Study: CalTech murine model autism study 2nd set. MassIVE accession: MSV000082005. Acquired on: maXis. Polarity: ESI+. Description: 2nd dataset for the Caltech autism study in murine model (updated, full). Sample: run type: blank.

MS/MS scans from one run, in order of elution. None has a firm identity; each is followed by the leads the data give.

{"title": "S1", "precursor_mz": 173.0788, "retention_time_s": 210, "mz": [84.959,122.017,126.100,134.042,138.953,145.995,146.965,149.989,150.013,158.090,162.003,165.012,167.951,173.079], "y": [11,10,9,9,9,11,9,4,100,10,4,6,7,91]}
Ion formula probably C6H14NaO4+. This spectrum alone may not be enough to confirm it. Much of the strong signal is not assigned to this ion.

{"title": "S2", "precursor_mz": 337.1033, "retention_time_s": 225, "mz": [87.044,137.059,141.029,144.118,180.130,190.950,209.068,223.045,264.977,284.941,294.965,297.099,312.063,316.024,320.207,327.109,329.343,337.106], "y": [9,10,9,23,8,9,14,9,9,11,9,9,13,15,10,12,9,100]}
By mass alone: 141.029 C5H5N2O3+, 87.044 C4H7O2+.

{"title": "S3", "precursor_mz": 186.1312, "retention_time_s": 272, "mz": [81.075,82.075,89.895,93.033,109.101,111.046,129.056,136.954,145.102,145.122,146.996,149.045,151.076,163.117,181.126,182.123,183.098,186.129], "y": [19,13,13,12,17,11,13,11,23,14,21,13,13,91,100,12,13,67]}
By mass alone: 109.101 C8H13+.

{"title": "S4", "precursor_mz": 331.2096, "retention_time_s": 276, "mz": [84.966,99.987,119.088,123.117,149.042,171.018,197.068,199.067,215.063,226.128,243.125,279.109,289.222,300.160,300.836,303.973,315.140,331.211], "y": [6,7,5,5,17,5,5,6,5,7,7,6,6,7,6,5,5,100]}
By mass alone: 123.117 C9H15+.

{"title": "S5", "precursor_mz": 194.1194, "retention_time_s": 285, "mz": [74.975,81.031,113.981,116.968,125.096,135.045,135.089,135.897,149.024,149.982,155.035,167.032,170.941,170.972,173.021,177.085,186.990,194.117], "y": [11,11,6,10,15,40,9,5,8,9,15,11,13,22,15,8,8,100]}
Ion formula probably C11H16NO2+. A better scan would help confirm this.

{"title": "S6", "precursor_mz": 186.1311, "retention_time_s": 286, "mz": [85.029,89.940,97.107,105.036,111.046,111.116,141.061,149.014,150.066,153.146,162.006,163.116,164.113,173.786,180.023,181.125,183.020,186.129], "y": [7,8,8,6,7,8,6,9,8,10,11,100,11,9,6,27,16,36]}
By mass alone: 111.116 C8H15+.

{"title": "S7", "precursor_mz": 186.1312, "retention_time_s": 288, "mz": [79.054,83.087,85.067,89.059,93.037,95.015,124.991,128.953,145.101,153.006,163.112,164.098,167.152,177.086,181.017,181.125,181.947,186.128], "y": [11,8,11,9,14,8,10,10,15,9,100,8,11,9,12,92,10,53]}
By mass alone: 83.087 C6H11+.

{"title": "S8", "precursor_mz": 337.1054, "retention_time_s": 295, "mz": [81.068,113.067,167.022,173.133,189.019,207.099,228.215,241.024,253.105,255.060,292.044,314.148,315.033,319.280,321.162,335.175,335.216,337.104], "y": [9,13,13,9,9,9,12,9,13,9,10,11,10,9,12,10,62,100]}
Unknown.

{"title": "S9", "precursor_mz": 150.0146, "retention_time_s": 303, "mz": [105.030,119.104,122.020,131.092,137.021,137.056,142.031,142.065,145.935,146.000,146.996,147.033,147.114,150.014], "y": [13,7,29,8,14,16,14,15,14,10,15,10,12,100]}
Precursor loses CO to 122.020.

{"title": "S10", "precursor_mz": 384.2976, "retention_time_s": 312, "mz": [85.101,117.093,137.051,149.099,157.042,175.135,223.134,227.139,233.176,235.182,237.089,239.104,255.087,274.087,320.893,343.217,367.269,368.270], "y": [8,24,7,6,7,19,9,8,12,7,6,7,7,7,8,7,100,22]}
By mass alone: 85.101 C6H13+.

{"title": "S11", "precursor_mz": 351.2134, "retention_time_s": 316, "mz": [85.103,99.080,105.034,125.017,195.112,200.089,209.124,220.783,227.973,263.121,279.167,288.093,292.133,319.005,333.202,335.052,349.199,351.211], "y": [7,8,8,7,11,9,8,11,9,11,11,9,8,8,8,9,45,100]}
Precursor loses H2O to 333.202. Candidate ion formulas, none certain: C15H31N2O7+ (score 0.18, explains 38%).

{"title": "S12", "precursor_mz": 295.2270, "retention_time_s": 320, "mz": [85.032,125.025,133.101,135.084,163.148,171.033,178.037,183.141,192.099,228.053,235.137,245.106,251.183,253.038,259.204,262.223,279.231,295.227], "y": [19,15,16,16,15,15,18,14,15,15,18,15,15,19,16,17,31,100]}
Ion formula probably C18H31O3+. Much of the strong signal is not assigned to this ion.

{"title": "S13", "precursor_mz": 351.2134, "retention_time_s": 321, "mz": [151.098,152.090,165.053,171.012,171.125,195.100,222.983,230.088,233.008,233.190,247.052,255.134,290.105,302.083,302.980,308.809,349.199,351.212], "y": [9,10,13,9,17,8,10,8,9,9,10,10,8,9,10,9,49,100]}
No confident match or formula.

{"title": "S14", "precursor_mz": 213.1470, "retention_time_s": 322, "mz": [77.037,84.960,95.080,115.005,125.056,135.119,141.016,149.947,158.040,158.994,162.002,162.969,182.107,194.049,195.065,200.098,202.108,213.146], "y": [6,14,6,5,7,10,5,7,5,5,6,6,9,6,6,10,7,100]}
No confident match or formula.

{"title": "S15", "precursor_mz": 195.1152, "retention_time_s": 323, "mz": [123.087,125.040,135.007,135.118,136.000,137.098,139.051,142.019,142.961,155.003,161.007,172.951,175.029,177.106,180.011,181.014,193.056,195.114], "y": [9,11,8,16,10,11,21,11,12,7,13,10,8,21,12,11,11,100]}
No annotation.

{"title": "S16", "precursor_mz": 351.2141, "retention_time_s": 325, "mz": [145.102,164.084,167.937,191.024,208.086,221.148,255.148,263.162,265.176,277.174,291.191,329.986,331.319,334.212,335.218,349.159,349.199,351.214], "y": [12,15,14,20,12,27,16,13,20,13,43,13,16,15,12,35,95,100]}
Precursor loses C2H4O2 to 291.191. By mass alone: 145.102 C11H13+.

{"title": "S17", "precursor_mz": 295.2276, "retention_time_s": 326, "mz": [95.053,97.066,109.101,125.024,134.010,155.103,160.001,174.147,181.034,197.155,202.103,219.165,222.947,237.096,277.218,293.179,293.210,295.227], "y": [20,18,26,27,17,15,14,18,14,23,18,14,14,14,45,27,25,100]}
Composition C18H31O3+; not identified further.

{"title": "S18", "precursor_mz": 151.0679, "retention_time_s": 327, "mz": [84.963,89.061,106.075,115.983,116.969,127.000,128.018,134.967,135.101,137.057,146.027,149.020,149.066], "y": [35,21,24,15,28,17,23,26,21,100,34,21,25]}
By mass alone: 89.061 C4H9O2+.

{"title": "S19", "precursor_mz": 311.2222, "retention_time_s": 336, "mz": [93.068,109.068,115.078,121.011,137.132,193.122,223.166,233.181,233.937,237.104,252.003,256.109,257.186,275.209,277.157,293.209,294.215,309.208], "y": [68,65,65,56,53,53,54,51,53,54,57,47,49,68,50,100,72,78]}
Composition C18H31O4+; not identified further. Much of the strong signal is not assigned to this ion.

{"title": "S20", "precursor_mz": 442.3394, "retention_time_s": 341, "mz": [117.090,143.997,162.001,165.137,175.133,279.144,282.896,287.922,288.034,297.097,303.151,315.144,317.184,421.033,425.267,425.313,426.316,442.336], "y": [26,5,5,7,31,5,5,5,6,5,5,7,6,5,5,100,16,25], "ann": ["C6H13O2+","","","","C9H19O3+","","","","","","","","","","","C21H45O8+ (loss of NH3)","","C21H48NO8+ (precursor)"]}
Ion formula probably C21H48NO8+. This ion alone may not settle the call.

{"title": "S21", "precursor_mz": 442.3382, "retention_time_s": 342, "mz": [101.097,117.090,131.073,140.063,175.133,191.020,205.034,225.155,233.179,259.217,279.982,284.136,307.163,369.186,425.242,425.311,426.320,442.338], "y": [9,47,8,8,25,8,11,9,15,8,9,10,10,9,9,100,33,53], "ann": ["C6H13O+","C6H13O2+","","","C9H19O3+","","","","C15H23NO+•","","","","","","","C21H45O8+ (loss of NH3)","","C21H48NO8+ (precursor)"]}
Ion formula probably C21H48NO8+. This ion alone may not settle the call.

{"title": "S22", "precursor_mz": 442.3372, "retention_time_s": 343, "mz": [85.029,115.076,117.090,167.059,175.129,216.054,216.970,233.173,234.179,251.181,278.213,305.090,313.064,317.226,400.168,425.311,426.315,442.337], "y": [10,11,26,10,37,10,10,18,10,10,10,10,12,9,10,100,29,33], "ann": ["C4H5O2+","C6H11O2+","C6H13O2+","","","","","","","","","","","","","C21H45O8+ (loss of NH3)","","C21H48NO8+ (precursor)"]}
Ion formula probably C21H48NO8+. This ion alone may not settle the call.

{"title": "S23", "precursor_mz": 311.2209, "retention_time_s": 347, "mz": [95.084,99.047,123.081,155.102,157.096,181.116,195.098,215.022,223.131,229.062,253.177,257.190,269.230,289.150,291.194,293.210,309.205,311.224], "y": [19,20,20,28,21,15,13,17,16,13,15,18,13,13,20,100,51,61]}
Ion formula probably C18H31O4+. A better scan would help confirm this.

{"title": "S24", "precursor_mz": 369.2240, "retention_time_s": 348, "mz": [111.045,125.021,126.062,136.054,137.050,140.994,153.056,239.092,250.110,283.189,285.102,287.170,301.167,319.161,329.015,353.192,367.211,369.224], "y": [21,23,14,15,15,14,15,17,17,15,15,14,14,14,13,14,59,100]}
By mass alone: 111.045 C6H7O2+.

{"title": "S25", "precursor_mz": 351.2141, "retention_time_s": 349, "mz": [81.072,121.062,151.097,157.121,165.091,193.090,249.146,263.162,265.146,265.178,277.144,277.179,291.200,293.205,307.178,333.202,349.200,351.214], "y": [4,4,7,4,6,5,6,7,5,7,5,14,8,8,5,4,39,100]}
Ion formula probably C18H32NaO5+. This spectrum alone may not be enough to confirm it.
